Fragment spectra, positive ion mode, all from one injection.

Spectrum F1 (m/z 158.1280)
**S (> 20 %)** 71.0492 [C4H7O+ (loss of C3H9N3)]	46.0656 [C2H8N+]	71.0597 [C3H7N2+ (loss of C4H9NO)]	70.0651 [C4H8N+ (loss of C3H8N2O)]	43.0545 [C3H7+]
**M (5–20 %)** 88.0854	158.1297 [precursor]	112.0873 [C5H10N3+ (loss of C2H6O)]
**W (≤ 5 %)** 41.0380 [C3H5+]	113.0693	97.0761	56.9352	87.0769	43.0288
-> Ion C7H16N3O+, likely [M+H]+ of C7H15N3O; structure open. Elutes at 764 s.

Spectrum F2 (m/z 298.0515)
**S (> 20 %)** 177.0322 [C5H9N2O3S+]	130.0490 [C5H8NO3+]	131.0449 [C4H7N2O3+]	122.0278 [C3H8NO2S+]
**M (5–20 %)** 85.0389 [C3H5N2O+]	113.0339 [C4H5N2O2+]	298.0487	235.0196 [C7H11N2O3S2+ (loss of CH5NO2)]	151.9840 [C3H6NO2S2+]	108.0409	112.0379	203.0421	55.0200	178.0272 [C4H8N3O3S+]	99.0529	86.9912	271.0412 [C7H15N2O5S2+ (loss of HCN)]
**W (≤ 5 %)** 166.0670
-> [M+H]+ of C8H15N3O5S2; probably Cystinylglycine, NC(CSSCC(N)C(=O)NCC(=O)O)C(=O)O or a near isomer. Likely class: Carboxylic acids and derivatives. Elutes at 864 s.
Candidates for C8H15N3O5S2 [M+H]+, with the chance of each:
  80% Cystinylglycine, NC(CSSCC(N)C(=O)NCC(=O)O)C(=O)O
  4% NCC(=O)NC(CSSCC(N)C(=O)O)C(=O)O
  16% something else

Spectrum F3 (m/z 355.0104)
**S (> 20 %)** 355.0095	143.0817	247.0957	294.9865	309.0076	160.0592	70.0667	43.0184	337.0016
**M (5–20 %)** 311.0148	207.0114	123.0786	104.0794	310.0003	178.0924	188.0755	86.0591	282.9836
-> Neutral losses: H2O to 337.0016. Low-mass fragments fit 86.0591 C4H8NO+, 43.0184 C2H3O+. Elutes at 922 s.

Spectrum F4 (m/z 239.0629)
**S (> 20 %)** 45.0336 [C2H5O+]	84.0808 [C5H10N+]	89.0604 [C4H9O2+]
**M (5–20 %)** 60.0815 [C3H10N+]	134.0708	81.0695 [C6H9+]	105.0617	82.0369	165.0756	86.0959 [C5H12N+]	155.0554	178.0587
**W (≤ 5 %)** 221.1081	192.9402	124.0876	67.0511	60.0569	131.0517
-> Ion C8H12N2NaO5+, likely [M+Na]+ of C8H12N2O5; structure open. Likely class: Carboxylic acids and derivatives. Another ion of the same compound would help confirm this. Elutes at 773 s.

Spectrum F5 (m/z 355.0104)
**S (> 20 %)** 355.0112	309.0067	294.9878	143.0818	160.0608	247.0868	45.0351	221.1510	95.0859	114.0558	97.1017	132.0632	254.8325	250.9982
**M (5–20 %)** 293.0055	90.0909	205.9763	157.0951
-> Neutral losses: CH2O2 to 309.0067. Low-mass fragments fit 114.0558 C5H8NO2+, 97.1017 C7H13+, 95.0859 C7H11+, 90.0909 C4H12NO+. Elutes at 953 s.

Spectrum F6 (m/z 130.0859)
**S (> 20 %)** 84.0809 [C5H10N+ (loss of CH2O2)]	84.0443 [C4H6NO+ (loss of C2H6O)]	56.0502 [C3H6N+ (loss of C3H6O2)]
**M (5–20 %)** 41.0392 [C3H5+ (loss of C3H7NO2)]	57.0708 [C4H9+ (loss of C2H3NO2)]
**W (≤ 5 %)** 67.0546
-> [M+H]+ of C6H11NO2; best candidate, uncertain: Pipecolic acid, O=C(O)C1CCCCN1. Likely class: Carboxylic acids and derivatives. Elutes at 822 s.
Candidates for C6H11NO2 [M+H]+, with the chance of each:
  68% Pipecolic acid, O=C(O)C1CCCCN1
  32% something else

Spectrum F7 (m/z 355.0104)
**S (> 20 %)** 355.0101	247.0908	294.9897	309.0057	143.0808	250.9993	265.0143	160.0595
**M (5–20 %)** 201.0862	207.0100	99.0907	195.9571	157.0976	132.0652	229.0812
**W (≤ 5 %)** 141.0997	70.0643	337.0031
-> Neutral losses: CH2O2 to 309.0057, C2H4O2 to 294.9897. Low-mass fragments fit 143.0808 C6H11N2O2+, 132.0652 C5H10NO3+, 99.0907 C5H11N2+. Elutes at 830 s.

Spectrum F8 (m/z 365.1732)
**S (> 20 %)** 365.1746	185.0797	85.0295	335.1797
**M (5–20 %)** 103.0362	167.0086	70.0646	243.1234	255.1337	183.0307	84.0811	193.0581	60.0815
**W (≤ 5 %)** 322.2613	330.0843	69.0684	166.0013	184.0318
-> Low-mass fragments fit 84.0811 C5H10N+, 70.0646 C4H8N+, 60.0815 C3H10N+. Elutes at 781 s.

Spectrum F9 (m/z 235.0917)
**S (> 20 %)** 102.0548 [C4H8NO2+ (piece *CCNCC(=O)O)]	56.0500 [C3H6N+]	132.0647 [C5H10NO3+]
**M (5–20 %)** 189.0874 [C7H13N2O4+ (loss of CH2O2)]	160.0589	86.0605 [C4H8NO+]	114.0542 [C5H8NO2+]	58.0658 [C3H8N+]	88.0386 [C3H6NO2+]
**W (≤ 5 %)** 100.0206
-> [M+H]+ of C8H14N2O6, probably Ethylenediaminetriacetic acid, O=C(O)CNCCN(CC(=O)O)CC(=O)O. Likely class: Carboxylic acids and derivatives. Elutes at 863 s.
Candidates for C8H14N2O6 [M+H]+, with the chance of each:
  70% Ethylenediaminetriacetic acid, O=C(O)CNCCN(CC(=O)O)CC(=O)O
  30% something else

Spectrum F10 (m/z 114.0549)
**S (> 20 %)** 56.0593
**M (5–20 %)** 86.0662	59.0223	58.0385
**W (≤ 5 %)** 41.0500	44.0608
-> Tentative composition C5H8NO2+. Much of the strong signal is not assigned to this ion. Elutes at 838 s.

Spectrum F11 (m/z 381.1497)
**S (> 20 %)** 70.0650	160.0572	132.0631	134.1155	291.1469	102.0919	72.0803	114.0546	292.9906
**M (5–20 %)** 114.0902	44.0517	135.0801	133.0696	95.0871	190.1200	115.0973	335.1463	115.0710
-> Ion formula C14H25N2O10+; adduct and structure open. This scan alone may not settle the call. Elutes at 855 s.

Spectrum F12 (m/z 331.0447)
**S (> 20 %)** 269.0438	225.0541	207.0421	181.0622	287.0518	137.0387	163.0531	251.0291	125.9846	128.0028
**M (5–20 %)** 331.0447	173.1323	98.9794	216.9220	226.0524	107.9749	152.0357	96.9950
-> Probably not a sample metabolite as such: calcium adduct ion, CaC10H15N2O8+. Elutes at 884 s.

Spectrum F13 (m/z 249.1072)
**S (> 20 %)** 116.0701 [C5H10NO2+]	132.0666 [C5H10NO3+]
**M (5–20 %)** 70.0656 [C4H8N+]	44.0503 [C2H6N+]	88.0758 [C4H10NO+]	160.0603 [C6H10NO4+ (loss of C3H7NO2)]	114.0533	42.0349
**W (≤ 5 %)** 86.0596 [C4H8NO+]	74.0584	117.0672	249.1078 [precursor]	174.0764
-> Tentatively 2-[2-[bis(carboxymethyl)amino]ethyl-methylamino]acetic acid, CN(CCN(CC(=O)O)CC(=O)O)CC(=O)O or a related isomer (C9H16N2O6, [M+H]+). Likely class: Carboxylic acids and derivatives. Elutes at 875 s.
Candidates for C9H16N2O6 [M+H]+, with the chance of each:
  30% 2-[2-[bis(carboxymethyl)amino]ethyl-methylamino]acetic acid, CN(CCN(CC(=O)O)CC(=O)O)CC(=O)O
  6% CC(NCCN(CC(=O)O)CC(=O)O)C(=O)O (in silico)
  64% something else

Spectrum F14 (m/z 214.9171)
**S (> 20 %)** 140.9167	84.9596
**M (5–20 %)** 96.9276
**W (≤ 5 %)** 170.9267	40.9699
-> Reads as inorganic or metal-containing ion. Elutes at 881 s.

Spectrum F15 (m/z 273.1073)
**S (> 20 %)** 130.0502 [C5H8NO3+]	208.0590 [C10H10NO4+ (loss of CH7NO2)]	97.0288 [C5H5O2+]	81.0336 [C5H5O+]	84.0443 [C4H6NO+]	162.0558 [C9H8NO2+]	134.0585
**M (5–20 %)** 192.0659 [C10H10NO3+ (loss of CH7NO3)]	85.0288 [C4H5O2+]	86.0601 [C4H8NO+]	157.0609 [C6H9N2O3+]	220.0603 [C11H10NO4+ (loss of 2 H2O + NH3)]	209.0891	179.0816 [C9H11N2O2+ (loss of C2H6O4)]	226.0726	142.0473	68.0496 [C4H6N+]	136.0755 [C8H10NO+]
-> Ion C11H17N2O6+, likely [M+H]+ of C11H16N2O6; structure open. Likely class: Carboxylic acids and derivatives. Elutes at 776 s.

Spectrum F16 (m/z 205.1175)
**S (> 20 %)** 70.0653 [C4H8N+]	72.0803 [C4H10N+]	116.0668
**M (5–20 %)** 132.0660 [C5H10NO3+ (loss of C3H7NO)]
-> Tentative composition C8H17N2O4+. Likely class: Carboxylic acids and derivatives. Elutes at 837 s.

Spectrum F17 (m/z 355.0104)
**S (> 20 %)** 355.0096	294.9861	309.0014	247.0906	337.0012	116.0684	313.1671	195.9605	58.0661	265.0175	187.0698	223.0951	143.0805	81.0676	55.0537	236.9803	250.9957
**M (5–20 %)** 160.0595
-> Neutral losses: H2O to 337.0012. Low-mass fragments fit 58.0661 C3H8N+, 55.0537 C4H7+. Elutes at 1008 s.

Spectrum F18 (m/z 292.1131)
**S (> 20 %)** 132.0652 [C5H10NO3+]	160.0601 [C6H10NO4+]
**M (5–20 %)** 114.0550 [C5H8NO2+]	86.0601 [C4H8NO+]	88.0395 [C3H6NO2+]
**W (≤ 5 %)** 60.0447 [C2H6NO+]	74.0605 [C3H8NO+]	130.0506	159.0758
-> [M+H]+ of C10H17N3O7; best candidate, uncertain: NC(=O)CN(CCN(CC(=O)O)CC(=O)O)CC(=O)O. Likely class: Carboxylic acids and derivatives. Elutes at 872 s.
Candidates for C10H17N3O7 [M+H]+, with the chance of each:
  69% NC(=O)CN(CCN(CC(=O)O)CC(=O)O)CC(=O)O
  31% something else

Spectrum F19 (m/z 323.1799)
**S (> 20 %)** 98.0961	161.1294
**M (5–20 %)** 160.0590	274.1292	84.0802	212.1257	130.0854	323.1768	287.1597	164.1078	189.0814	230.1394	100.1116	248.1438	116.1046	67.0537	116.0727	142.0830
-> Low-mass fragments fit 164.1078 C10H14NO+, 100.1116 C6H14N+, 98.0961 C6H12N+, 84.0802 C5H10N+, 67.0537 C5H7+. Tentative formulas, best first: C13H27N2O7+ (64% of fragment height). Elutes at 824 s.

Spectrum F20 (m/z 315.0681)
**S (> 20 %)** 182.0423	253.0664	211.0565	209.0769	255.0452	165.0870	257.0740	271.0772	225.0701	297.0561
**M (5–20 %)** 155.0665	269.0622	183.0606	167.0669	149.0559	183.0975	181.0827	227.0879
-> Neutral losses: CO2 to 271.0772, CH2O2 to 269.0622. Elutes at 843 s.

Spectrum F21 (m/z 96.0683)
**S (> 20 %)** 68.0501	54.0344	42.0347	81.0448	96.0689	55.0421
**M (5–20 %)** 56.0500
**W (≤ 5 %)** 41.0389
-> Low-mass fragments fit 81.0448 C4H5N2+, 68.0501 C4H6N+, 56.0500 C3H6N+, 54.0344 C3H4N+, 42.0347 C2H4N+. Elutes at 799 s.

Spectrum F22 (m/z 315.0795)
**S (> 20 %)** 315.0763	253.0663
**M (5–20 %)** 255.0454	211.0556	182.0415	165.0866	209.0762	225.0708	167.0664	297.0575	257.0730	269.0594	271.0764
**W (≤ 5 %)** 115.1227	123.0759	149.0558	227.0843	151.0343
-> Unknown. Elutes at 835 s.

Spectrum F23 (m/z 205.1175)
**S (> 20 %)** 72.0804 [C4H10N+]	116.0705 [C5H10NO2+ (loss of C3H7NO2)]	149.0212	160.1073	121.0271	169.1054	44.0490 [C2H6N+]
**M (5–20 %)** 121.0661	160.0605 [C6H10NO4+ (loss of C2H7N)]	109.0780	70.0649 [C4H8N+]	42.0337 [C2H4N+]
**W (≤ 5 %)** 145.1005
-> Tentative composition C8H17N2O4+. Elutes at 878 s.

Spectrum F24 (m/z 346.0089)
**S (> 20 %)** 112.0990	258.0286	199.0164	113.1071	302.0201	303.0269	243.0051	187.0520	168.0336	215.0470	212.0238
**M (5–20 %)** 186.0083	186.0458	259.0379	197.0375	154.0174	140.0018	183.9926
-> Neutral losses: CO2 to 302.0201. Low-mass fragments fit 113.1071 C6H13N2+. Elutes at 740 s.

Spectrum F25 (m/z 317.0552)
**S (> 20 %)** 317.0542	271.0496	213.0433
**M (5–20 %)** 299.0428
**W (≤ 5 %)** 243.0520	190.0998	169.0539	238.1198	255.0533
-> Neutral losses: CH2O2 to 271.0496. Tentative formulas, best first: C10H13N4O6S+ (74% of fragment height). Elutes at 816 s.

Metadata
Sample origin: Homo sapiens
Instrument: 6545 Q-TOF LC/MS
Study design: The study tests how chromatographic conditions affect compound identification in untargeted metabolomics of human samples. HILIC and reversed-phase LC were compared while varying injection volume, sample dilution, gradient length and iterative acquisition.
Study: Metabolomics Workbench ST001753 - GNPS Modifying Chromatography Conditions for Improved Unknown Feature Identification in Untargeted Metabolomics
Tags: GNPS
Accession: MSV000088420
